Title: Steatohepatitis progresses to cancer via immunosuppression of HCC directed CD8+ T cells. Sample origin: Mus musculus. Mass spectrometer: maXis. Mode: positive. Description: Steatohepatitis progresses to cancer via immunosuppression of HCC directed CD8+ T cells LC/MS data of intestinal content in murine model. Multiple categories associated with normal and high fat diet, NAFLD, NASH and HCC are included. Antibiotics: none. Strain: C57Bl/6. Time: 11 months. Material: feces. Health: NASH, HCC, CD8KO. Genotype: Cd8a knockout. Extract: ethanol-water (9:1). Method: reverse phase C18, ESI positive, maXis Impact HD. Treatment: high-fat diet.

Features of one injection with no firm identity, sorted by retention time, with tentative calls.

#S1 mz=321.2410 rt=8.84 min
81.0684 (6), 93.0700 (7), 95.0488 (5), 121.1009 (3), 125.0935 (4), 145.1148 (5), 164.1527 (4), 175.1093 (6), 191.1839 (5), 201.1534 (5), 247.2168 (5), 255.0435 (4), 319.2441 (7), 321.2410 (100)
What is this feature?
Tentative composition C20H33O3+. A better scan would help confirm this.

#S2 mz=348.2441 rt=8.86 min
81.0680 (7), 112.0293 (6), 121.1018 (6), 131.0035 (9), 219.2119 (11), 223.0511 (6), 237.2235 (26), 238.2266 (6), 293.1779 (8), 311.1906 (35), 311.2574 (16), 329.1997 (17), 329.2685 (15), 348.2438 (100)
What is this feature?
Small ions: 121.1018 C9H13+.

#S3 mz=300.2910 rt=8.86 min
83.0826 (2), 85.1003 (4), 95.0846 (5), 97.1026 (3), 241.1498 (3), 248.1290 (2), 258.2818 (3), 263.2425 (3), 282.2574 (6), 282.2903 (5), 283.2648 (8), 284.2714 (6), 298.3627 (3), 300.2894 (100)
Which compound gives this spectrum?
Composition C18H38NO2+; not identified further.

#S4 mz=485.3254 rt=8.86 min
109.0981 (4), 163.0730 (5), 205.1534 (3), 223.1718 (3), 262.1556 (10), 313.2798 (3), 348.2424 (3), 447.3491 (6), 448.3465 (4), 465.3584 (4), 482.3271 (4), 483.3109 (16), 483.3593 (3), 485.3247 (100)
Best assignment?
Tentative composition C30H45O5+. A better scan would help confirm this.

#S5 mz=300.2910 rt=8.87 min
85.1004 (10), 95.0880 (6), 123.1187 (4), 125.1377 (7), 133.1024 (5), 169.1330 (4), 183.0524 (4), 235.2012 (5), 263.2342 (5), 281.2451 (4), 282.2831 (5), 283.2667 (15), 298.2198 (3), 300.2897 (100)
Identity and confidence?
Composition C18H38NO2+; not identified further.

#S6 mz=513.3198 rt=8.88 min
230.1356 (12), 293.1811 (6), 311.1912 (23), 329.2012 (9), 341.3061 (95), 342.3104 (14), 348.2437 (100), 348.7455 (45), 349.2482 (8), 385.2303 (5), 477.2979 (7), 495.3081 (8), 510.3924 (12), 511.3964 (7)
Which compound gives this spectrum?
Likely the lipid LPG 18:0 (C24H49O9P, [M+H]+). Confidence 0.73.
Annotated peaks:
495.3081 = C24H48O8P+ (H2O lost)
477.2979 = C24H46O7P+ (2 H2O lost)
341.3061 = C21H41O3+

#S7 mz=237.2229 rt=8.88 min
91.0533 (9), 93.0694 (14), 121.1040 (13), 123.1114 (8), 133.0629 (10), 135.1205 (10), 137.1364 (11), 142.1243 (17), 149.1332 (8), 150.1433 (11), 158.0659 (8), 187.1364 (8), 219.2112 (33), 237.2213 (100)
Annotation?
Ion C16H29O+, likely [M+H]+ of C16H28O; structure open.

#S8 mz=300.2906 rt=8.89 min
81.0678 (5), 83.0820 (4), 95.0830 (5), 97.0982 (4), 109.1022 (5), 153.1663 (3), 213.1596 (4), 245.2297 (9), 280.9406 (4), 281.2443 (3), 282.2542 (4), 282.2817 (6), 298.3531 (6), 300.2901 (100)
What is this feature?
Composition C18H38NO2+; not identified further.

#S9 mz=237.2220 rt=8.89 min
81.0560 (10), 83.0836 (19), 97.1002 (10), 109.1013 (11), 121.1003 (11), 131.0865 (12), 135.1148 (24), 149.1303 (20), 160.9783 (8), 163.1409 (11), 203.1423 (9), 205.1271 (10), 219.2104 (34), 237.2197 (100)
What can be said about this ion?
Mass differences fit H2O to 219.2104. Small ions: 109.1013 C8H13+.

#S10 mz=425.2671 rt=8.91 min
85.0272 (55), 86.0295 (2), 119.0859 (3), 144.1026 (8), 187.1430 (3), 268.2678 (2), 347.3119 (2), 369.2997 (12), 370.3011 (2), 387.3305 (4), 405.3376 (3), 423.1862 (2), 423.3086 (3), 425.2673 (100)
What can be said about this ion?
Tentative composition C20H42O7P+. A better scan would help confirm this.

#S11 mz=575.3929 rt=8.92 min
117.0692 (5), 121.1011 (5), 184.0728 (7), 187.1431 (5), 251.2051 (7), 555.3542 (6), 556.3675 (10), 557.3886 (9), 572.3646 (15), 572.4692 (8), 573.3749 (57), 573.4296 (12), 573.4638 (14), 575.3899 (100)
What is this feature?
Small ions: 121.1011 C9H13+.

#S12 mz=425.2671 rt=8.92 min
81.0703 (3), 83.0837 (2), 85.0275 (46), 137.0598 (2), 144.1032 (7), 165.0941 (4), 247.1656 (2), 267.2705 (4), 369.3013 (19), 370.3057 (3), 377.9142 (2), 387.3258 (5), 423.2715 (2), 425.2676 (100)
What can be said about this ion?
Tentatively the lipid LPA 17:0 (C20H41O7P, [M+H]+). A better scan would help confirm this. Confidence 0.54.
Annotated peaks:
425.2676 = precursor
267.2705 = C18H35O+
137.0598 = C8H9O2+
85.0275 = C4H5O2+
81.0703 = C6H9+

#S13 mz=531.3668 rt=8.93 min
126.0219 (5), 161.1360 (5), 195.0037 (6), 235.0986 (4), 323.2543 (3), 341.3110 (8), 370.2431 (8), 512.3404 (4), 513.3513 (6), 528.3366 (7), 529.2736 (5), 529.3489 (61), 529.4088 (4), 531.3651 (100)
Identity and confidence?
Ranked ion formulas (unconfirmed): C27H51N2O8+, score 0.12.

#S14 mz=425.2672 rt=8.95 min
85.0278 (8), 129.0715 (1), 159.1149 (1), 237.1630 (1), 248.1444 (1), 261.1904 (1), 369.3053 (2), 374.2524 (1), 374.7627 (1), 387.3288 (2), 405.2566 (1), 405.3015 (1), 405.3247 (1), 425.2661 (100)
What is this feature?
Tentative composition C20H42O7P+. A better scan would help confirm this.

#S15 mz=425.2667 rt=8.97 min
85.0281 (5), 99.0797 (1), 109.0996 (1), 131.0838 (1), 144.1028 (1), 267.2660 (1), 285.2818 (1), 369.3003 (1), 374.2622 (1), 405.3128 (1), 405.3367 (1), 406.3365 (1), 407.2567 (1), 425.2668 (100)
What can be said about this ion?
Tentative composition C20H42O7P+. A better scan would help confirm this.
